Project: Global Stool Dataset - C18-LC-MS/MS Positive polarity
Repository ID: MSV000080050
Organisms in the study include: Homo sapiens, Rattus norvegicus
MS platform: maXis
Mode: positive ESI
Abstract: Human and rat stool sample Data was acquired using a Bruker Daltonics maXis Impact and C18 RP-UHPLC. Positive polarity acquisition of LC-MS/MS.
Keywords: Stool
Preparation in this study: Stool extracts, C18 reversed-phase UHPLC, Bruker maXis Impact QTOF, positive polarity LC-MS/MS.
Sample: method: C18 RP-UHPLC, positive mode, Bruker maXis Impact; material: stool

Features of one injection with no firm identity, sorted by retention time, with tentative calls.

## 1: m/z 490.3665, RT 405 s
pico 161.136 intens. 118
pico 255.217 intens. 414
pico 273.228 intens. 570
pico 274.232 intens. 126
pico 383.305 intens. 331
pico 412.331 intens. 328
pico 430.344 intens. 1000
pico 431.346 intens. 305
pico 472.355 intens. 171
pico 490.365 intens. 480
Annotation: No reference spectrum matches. No confident formula. Neutral losses: H2O to 472.355, C2H4O2 to 430.344.

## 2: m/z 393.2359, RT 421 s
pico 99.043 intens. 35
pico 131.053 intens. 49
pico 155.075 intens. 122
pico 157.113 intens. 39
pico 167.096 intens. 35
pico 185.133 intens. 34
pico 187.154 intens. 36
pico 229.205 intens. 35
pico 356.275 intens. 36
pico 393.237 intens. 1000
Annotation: Tentative composition C24H34NaO3+. Another ion of the same compound would help confirm this.

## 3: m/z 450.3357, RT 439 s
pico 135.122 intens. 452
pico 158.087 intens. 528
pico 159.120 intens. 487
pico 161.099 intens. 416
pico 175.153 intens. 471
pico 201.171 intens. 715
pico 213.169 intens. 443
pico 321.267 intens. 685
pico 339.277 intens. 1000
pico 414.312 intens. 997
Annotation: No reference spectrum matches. No confident formula. Neutral losses: 2 H2O to 414.312.

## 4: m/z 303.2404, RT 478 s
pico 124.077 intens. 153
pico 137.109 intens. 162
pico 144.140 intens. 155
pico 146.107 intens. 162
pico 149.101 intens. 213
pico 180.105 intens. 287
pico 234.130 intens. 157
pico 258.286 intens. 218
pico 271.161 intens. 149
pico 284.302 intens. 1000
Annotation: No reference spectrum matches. No confident formula. Fragments with one fitting formula: 124.077 C7H10NO+.

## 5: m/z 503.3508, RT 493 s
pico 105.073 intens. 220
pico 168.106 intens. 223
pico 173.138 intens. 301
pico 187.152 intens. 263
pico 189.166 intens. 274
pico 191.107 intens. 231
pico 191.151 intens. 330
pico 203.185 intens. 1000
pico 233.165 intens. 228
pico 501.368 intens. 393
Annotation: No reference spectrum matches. No confident formula. Fragments with one fitting formula: 173.138 C7H17N4O+.

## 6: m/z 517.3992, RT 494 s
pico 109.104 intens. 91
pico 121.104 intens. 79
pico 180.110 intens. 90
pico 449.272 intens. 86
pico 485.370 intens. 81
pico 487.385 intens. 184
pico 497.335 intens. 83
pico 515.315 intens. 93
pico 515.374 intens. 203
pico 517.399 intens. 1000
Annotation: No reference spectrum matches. No confident formula. Neutral losses: CH2O to 487.385, CH4O to 485.370.

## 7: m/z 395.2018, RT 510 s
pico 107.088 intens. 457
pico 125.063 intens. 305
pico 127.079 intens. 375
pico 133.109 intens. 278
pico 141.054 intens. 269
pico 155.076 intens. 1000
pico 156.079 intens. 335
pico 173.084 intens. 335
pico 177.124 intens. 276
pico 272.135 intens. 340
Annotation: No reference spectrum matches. No confident formula.

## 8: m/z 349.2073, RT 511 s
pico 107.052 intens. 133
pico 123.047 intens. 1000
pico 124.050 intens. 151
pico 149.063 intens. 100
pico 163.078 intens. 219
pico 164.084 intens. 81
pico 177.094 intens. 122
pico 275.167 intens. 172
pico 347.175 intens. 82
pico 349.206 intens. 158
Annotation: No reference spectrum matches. No confident formula.
